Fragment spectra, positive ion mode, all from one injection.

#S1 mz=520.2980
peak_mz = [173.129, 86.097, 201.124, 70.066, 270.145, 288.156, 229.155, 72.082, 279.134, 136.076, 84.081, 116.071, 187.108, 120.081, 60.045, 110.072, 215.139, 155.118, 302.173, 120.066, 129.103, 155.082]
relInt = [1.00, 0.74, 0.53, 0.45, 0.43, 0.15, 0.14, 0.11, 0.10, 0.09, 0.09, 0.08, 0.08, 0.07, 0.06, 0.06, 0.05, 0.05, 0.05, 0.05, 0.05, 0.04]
assignment = ["C8H17N2O2+", "C5H12N+", "C9H17N2O3+", "C4H8N+", "C12H20N3O4+", "C12H22N3O5+", "C11H21N2O3+", "C4H10N+", "C14H19N2O4+", "C8H10NO+", "C5H10N+", "C5H10NO2+", "C8H15N2O3+", "C8H10N+", "C2H6NO+", "C5H8N3+", "C10H19N2O3+", "C8H15N2O+", "C13H24N3O5+", "C4H10NO3+", "C6H13N2O+", "C7H11N2O2+"]
Call: Likely formula C22H41N5O9 ([M+H]+, ion C22H42N5O9+). (p = 0.75). Elutes at 8.9 min.

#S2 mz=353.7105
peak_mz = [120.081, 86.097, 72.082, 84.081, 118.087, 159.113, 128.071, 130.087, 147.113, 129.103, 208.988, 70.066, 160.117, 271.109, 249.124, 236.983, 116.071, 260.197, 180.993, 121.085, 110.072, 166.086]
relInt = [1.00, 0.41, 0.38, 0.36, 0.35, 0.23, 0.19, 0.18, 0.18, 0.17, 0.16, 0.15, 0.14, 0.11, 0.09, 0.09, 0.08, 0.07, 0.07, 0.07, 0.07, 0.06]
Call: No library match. No confident formula. Low-mass fragments fit 147.113 C6H15N2O2+, 130.087 C6H12NO2+, 129.103 C6H13N2O+, 128.071 C6H10NO2+, 120.081 C8H10N+, 118.087 C5H12NO2+, 116.071 C5H10NO2+, 110.072 C5H8N3+, 86.097 C5H12N+, 84.081 C5H10N+, 72.082 C4H10N+, 70.066 C4H8N+. Possible markers: 120.081 (phenylalanine immonium), 86.097 (leucine or isoleucine immonium), 84.081 (lysine or pipecolate immonium). Elutes at 9.0 min.

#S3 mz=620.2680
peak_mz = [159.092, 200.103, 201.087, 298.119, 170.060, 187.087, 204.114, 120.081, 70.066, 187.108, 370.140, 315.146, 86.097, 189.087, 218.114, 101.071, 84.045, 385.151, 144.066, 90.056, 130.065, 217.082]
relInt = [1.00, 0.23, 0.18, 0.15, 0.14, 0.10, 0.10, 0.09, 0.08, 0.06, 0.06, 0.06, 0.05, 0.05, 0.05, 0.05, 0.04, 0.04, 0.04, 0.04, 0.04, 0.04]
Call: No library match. No confident formula. Low-mass fragments fit 159.092 C10H11N2+, 120.081 C8H10N+, 86.097 C5H12N+, 70.066 C4H8N+. Possible markers: 159.092 (tryptophan immonium). Elutes at 9.0 min.

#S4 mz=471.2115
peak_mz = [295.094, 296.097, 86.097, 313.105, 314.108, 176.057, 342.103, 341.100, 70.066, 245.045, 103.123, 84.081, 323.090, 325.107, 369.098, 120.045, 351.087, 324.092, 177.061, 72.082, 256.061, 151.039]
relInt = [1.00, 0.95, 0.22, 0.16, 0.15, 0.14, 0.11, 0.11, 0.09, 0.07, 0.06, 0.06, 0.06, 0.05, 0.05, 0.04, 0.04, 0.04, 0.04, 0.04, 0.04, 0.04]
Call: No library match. No confident formula. Low-mass fragments fit 103.123 C5H15N2+, 86.097 C5H12N+, 84.081 C5H10N+, 70.066 C4H8N+. Possible markers: 86.097 (leucine or isoleucine immonium). Elutes at 9.0 min.

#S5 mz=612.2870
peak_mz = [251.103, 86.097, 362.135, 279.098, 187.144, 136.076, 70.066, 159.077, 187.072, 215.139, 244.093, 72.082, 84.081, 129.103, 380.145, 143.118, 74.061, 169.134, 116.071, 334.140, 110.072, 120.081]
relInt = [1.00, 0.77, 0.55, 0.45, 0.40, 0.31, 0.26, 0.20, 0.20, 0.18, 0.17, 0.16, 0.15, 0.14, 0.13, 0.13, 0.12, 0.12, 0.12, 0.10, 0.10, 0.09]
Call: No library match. No confident formula. Low-mass fragments fit 159.077 C6H11N2O3+, 120.081 C8H10N+, 116.071 C5H10NO2+, 110.072 C5H8N3+, 86.097 C5H12N+, 84.081 C5H10N+, 74.061 C3H8NO+, 72.082 C4H10N+, 70.066 C4H8N+. Possible markers: 86.097 (leucine or isoleucine immonium), 84.081 (lysine or pipecolate immonium), 70.066 (proline immonium). Elutes at 9.1 min.

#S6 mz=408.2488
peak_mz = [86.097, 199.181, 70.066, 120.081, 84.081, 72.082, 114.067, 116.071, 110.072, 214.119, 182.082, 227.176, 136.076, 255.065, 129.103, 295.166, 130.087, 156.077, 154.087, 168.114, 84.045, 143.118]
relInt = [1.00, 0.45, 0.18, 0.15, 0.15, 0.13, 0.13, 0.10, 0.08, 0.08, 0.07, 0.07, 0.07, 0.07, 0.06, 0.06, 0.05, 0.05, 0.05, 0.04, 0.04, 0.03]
assignment = ["C5H12N+", "C11H23N2O+", "C4H8N+", "C8H10N+", "C5H10N+", "C4H10N+", "C4H8N3O+", "C5H10NO2+", "C5H8N3+", "C9H16N3O3+", "C9H12NO3+", "C12H23N2O2+", "C8H10NO+", "", "C6H13N2O+", "C15H23N2O4+", "C6H12NO2+", "C6H10N3O2+", "C8H12NO2+", "", "", ""]
Call: [M+H]+ of C21H33N3O5; a weak lead is Leu-Ile-Tyr, CCC(C)C(NC(=O)C(N)CC(C)C)C(=O)NC(Cc1ccc(O)cc1)C(=O)O or something close to it. (p = 0.52). Elutes at 9.1 min.
Structure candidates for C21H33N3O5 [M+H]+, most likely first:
Leu-Ile-Tyr, CCC(C)C(NC(=O)C(N)CC(C)C)C(=O)NC(Cc1ccc(O)cc1)C(=O)O 0.03
Leu-Leu-Tyr, CC(C)CC(N)C(=O)NC(CC(C)C)C(=O)NC(Cc1ccc(O)cc1)C(=O)O 0.03
Ile-Ile-Tyr, CCC(C)C(N)C(=O)NC(C(=O)NC(Cc1ccc(O)cc1)C(=O)O)C(C)CC 0.03
Ile-Leu-Tyr, CCC(C)C(N)C(=O)NC(CC(C)C)C(=O)NC(Cc1ccc(O)cc1)C(=O)O 0.03
not listed 0.88

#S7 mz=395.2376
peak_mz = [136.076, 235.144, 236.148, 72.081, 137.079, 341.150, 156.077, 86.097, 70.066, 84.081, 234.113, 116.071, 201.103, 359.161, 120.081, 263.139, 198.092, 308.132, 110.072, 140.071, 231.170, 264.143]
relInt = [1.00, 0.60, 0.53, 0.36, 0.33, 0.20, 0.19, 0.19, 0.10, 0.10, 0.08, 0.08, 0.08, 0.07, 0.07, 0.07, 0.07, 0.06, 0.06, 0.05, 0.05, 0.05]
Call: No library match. No confident formula. Low-mass fragments fit 156.077 C6H10N3O2+, 120.081 C8H10N+, 116.071 C5H10NO2+, 110.072 C5H8N3+, 86.097 C5H12N+, 84.081 C5H10N+, 72.081 C4H10N+, 70.066 C4H8N+. Possible markers: 86.097 (leucine or isoleucine immonium). Elutes at 9.2 min.

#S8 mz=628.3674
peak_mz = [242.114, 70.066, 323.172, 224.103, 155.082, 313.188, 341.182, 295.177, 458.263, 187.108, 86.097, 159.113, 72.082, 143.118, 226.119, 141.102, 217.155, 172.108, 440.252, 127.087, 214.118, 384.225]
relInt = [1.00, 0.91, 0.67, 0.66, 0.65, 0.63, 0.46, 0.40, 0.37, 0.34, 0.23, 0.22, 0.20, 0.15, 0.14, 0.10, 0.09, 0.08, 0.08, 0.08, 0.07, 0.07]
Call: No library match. No confident formula. Low-mass fragments fit 172.108 C7H14N3O2+, 86.097 C5H12N+, 72.082 C4H10N+, 70.066 C4H8N+. Possible markers: 86.097 (leucine or isoleucine immonium), 70.066 (proline immonium). Elutes at 9.2 min.

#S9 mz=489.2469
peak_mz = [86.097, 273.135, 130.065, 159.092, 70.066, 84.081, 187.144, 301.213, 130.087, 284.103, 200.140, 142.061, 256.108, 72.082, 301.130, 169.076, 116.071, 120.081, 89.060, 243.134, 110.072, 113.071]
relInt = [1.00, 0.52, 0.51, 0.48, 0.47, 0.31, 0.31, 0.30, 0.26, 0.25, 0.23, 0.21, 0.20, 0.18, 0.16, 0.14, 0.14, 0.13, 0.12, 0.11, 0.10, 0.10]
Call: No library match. No confident formula. Low-mass fragments fit 159.092 C10H11N2+, 142.061 C5H8N3O2+, 130.065 C9H8N+, 120.081 C8H10N+, 116.071 C5H10NO2+, 113.071 C5H9N2O+, 110.072 C5H8N3+, 89.060 C4H9O2+, 86.097 C5H12N+, 84.081 C5H10N+, 72.082 C4H10N+, 70.066 C4H8N+. Possible markers: 159.092 (tryptophan immonium), 130.065 (indole methylene), 86.097 (leucine or isoleucine immonium). Elutes at 9.3 min.

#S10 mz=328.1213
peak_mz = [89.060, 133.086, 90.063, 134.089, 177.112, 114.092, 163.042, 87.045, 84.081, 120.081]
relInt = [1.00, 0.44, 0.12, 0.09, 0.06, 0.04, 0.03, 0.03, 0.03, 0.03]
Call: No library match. Ranked ion formulas (unconfirmed): C15H22NO5S+, score 0.83. If right, neutral C15H21NO5S, [M+H]+. Under C15H22NO5S+: fragment formulas: 177.112 C8H17O4+, 133.086 C6H13O3+, 114.092 C6H12NO+, 89.060 C4H9O2+. Elutes at 9.3 min.

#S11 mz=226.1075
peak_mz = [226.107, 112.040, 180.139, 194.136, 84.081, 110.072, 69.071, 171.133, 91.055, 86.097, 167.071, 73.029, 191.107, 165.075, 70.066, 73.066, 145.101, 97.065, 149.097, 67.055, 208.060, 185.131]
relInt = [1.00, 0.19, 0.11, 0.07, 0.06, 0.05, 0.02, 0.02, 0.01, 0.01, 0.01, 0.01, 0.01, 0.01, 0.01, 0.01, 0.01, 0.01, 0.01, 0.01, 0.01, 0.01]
assignment = ["C11H16NO4+ precursor", "C5H6NO2+", "", "", "C5H10N+", "", "C5H9+", "", "C7H7+", "C5H12N+", "C9H11O3+ (loss of C2H5NO)", "C3H5O2+", "", "", "C4H8N+", "C4H9O+", "", "C6H9O+", "C10H13O+ (loss of CH3NO3)", "C5H7+", "", ""]
Call: Tentative composition C11H16NO4+. (p = 0.85). Elutes at 9.4 min.

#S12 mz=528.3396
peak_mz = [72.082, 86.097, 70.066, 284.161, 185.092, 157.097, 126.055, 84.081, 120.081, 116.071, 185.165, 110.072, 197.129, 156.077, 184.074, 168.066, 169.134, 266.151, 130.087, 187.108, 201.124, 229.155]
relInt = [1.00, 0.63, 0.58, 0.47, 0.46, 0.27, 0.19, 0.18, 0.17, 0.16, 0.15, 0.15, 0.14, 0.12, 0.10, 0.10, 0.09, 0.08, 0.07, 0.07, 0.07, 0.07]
assignment = ["C4H10N+", "C5H12N+", "C4H8N+", "C13H22N3O4+", "C8H13N2O3+", "C7H13N2O2+", "C6H8NO2+", "C5H10N+", "C8H10N+", "C5H10NO2+", "C10H21N2O+", "C5H8N3+", "C10H17N2O2+", "C6H10N3O2+", "C9H12O4+•", "C8H10NO3+", "C9H17N2O+", "C13H20N3O3+", "C6H12NO2+", "C8H15N2O3+", "C9H17N2O3+", "C11H21N2O3+"]
Call: Likely formula C25H45N5O7 ([M+H]+, ion C25H46N5O7+). (p = 0.76). Elutes at 9.4 min.

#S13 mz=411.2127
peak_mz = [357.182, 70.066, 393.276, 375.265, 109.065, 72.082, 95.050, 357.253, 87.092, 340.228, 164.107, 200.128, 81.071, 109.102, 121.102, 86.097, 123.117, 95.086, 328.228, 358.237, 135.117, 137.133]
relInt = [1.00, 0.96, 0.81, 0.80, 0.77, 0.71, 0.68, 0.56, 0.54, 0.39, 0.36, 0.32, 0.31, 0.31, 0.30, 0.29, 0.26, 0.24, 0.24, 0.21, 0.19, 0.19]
assignment = ["C20H25N2O4+ (loss of 3 H2O)", "C4H8N+", "", "", "C7H9O+", "C4H10N+", "C6H7O+", "", "C4H11N2+", "", "C10H14NO+", "C10H18NO3+", "C6H9+", "C8H13+", "C9H13+", "C5H12N+", "C9H15+", "C7H11+", "", "", "C10H15+", "C10H17+"]
Call: Likely formula C20H30N2O7 ([M+H]+, ion C20H31N2O7+). This scan alone may not settle the call. (p = 0.87). Elutes at 9.7 min.

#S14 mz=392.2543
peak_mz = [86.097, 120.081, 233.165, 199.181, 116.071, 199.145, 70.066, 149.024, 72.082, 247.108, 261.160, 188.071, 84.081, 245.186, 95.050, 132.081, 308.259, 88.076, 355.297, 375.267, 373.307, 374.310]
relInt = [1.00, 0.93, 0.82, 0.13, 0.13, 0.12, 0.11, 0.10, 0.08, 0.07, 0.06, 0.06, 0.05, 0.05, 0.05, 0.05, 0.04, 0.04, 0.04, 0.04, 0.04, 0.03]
assignment = ["C5H12N+", "C8H10N+", "C14H21N2O+", "C11H23N2O+", "C5H10NO2+", "C10H19N2O2+", "C4H8N+", "C8H5O3+", "C4H10N+", "C13H15N2O3+", "C15H21N2O2+", "C11H10NO2+", "C5H10N+", "C12H25N2O3+", "C6H7O+", "C9H10N+", "C19H34NO2+ (loss of C2N2O2)", "C4H10NO+", "", "", "", ""]
Call: [M+H]+ of C21H33N3O4; a weak lead is Leu-Phe-Ile, CCC(C)C(NC(=O)C(Cc1ccccc1)NC(=O)C(N)CC(C)C)C(=O)O or something close to it. (p = 0.53). Elutes at 9.8 min.
Structure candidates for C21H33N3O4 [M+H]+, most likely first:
Ile-Phe-Ile, CCC(C)C(N)C(=O)NC(Cc1ccccc1)C(=O)NC(C(=O)O)C(C)CC 0.09
Leu-Phe-Ile, CCC(C)C(NC(=O)C(Cc1ccccc1)NC(=O)C(N)CC(C)C)C(=O)O 0.07
Leu-Phe-Leu, CC(C)CC(N)C(=O)NC(Cc1ccccc1)C(=O)NC(CC(C)C)C(=O)O 0.05
Ile-Phe-Leu, CCC(C)C(N)C(=O)NC(Cc1ccccc1)C(=O)NC(CC(C)C)C(=O)O 0.03
not listed 0.76

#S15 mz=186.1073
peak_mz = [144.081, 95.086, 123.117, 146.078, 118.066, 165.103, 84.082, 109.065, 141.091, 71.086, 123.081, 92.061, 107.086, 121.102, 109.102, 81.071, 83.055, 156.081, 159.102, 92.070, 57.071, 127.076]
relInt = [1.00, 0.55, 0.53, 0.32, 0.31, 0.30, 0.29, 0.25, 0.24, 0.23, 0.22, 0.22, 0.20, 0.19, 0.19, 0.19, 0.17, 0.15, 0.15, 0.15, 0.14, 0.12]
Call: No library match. No confident formula. Low-mass fragments fit 123.117 C9H15+, 109.102 C8H13+, 107.086 C8H11+, 95.086 C7H11+, 84.082 C5H10N+, 81.071 C6H9+, 71.086 C5H11+, 57.071 C4H9+. Possible markers: 84.082 (lysine or pipecolate immonium). Elutes at 9.9 min.

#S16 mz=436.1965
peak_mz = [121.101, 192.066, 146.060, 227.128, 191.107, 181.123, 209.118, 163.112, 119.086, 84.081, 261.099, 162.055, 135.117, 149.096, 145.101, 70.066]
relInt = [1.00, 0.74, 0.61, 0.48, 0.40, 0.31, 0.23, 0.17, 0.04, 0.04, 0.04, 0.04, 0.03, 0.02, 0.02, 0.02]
assignment = ["C9H13+", "C10H10NO3+", "C9H8NO+", "C12H19O4+", "C12H15O2+", "C11H17O2+", "C12H17O3+", "C11H15O+", "", "", "", "", "", "", "", ""]
Call: Tentative composition C22H30NO8+. (p = 0.63). Elutes at 10.1 min.

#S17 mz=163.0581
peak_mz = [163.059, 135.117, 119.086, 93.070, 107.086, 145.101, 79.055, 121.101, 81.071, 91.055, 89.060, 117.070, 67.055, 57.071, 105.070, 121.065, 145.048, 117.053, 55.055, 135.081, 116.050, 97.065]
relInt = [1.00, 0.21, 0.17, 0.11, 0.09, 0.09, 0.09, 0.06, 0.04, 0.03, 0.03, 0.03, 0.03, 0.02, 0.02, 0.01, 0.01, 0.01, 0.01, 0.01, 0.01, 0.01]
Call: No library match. No confident formula. Low-mass fragments fit 117.070 C9H9+, 105.070 C8H9+, 91.055 C7H7+, 79.055 C6H7+. Possible markers: 91.055 (benzyl or tropylium). Elutes at 10.1 min.

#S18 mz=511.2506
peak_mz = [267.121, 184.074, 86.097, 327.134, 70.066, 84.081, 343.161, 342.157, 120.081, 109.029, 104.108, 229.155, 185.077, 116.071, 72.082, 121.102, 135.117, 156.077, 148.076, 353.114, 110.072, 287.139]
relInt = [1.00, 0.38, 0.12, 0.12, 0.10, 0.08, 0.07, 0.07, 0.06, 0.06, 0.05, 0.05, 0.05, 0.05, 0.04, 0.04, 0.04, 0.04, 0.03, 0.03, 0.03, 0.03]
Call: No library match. No confident formula. Low-mass fragments fit 120.081 C8H10N+, 109.029 C6H5O2+, 104.108 C5H14NO+, 86.097 C5H12N+, 84.081 C5H10N+, 70.066 C4H8N+. Elutes at 10.1 min.

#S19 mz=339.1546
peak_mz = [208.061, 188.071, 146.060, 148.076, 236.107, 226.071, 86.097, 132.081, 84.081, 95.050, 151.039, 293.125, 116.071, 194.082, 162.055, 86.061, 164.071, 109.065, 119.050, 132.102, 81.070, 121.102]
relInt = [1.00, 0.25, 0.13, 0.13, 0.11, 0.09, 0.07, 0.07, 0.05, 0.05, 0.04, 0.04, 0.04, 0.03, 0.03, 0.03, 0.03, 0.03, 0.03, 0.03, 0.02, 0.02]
assignment = ["C10H10NO4+", "C11H10NO2+", "C9H8NO+", "C9H10NO+", "", "C10H12NO5+", "C5H12N+", "C9H10N+", "C5H10N+", "C6H7O+", "C8H7O3+", "", "", "", "", "", "", "", "", "", "", ""]
Call: Tentative composition C16H23N2O6+. (p = 0.60). Elutes at 10.1 min.

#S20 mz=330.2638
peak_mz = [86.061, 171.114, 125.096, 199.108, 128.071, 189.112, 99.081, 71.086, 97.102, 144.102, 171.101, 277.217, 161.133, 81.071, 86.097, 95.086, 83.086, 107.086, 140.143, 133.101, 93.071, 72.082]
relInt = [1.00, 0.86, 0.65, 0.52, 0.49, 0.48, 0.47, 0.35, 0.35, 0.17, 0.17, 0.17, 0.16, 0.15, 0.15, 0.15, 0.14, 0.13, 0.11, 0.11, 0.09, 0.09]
assignment = ["C4H8NO+", "", "C8H13O+", "", "C6H10NO2+", "C9H17O4+", "C6H11O+", "C5H11+", "C7H13+", "C7H14NO2+", "C9H15O3+", "C18H29O2+ (loss of 2 H2O + NH3)", "C12H17+", "C6H9+", "C5H12N+", "C7H11+", "C6H11+", "C8H11+", "C9H18N+", "C10H13+", "C7H9+", "C4H10N+"]
Call: Likely formula C18H35NO4 ([M+H]+, ion C18H36NO4+). (p = 0.77). Elutes at 10.2 min.
Structure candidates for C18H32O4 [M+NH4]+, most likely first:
9-[(Z)-non-2-enoxy]-9-oxononanoic acid, CCCCCCC=CCOC(=O)CCCCCCCC(=O)O 0.06
not listed 0.94

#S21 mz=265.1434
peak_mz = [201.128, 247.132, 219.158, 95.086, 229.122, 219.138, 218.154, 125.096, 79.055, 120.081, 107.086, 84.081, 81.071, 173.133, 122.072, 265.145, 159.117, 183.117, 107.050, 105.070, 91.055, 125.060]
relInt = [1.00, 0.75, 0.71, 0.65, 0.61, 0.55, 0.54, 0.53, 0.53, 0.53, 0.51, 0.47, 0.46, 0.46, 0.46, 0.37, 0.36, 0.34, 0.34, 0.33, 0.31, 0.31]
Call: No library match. No confident formula. Losses from the precursor: 2 H2O to 229.122, CH2O2 to 219.138, CH2O2 + H2O to 201.128. Low-mass fragments fit 173.133 C13H17+, 159.117 C12H15+, 122.072 C6H8N3+, 120.081 C8H10N+, 107.086 C8H11+, 107.050 C7H7O+, 105.070 C8H9+, 95.086 C7H11+, 91.055 C7H7+, 84.081 C5H10N+, 81.071 C6H9+, 79.055 C6H7+. Possible markers: 120.081 (phenylalanine immonium), 91.055 (benzyl or tropylium), 84.081 (lysine or pipecolate immonium). Elutes at 10.2 min.

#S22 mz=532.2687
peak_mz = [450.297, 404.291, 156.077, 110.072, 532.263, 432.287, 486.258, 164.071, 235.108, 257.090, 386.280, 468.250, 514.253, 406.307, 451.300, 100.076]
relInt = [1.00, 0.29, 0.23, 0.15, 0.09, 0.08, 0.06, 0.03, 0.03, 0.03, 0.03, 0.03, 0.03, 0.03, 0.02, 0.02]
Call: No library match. Ranked ion formulas (unconfirmed): C24H42N3O8S+, score 0.10. Low-mass fragments fit 156.077 C6H10N3O2+, 110.072 C5H8N3+. Elutes at 10.5 min.

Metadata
Organism: Mus musculus
Mass spectrometer: Q-Exactive
Study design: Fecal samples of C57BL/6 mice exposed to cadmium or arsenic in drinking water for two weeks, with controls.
Strain: C57BL/6
Method: nanoLC Q-Exactive positive DDA
Material: feces
Time: 2 weeks exposure
Medium: drinking water
Data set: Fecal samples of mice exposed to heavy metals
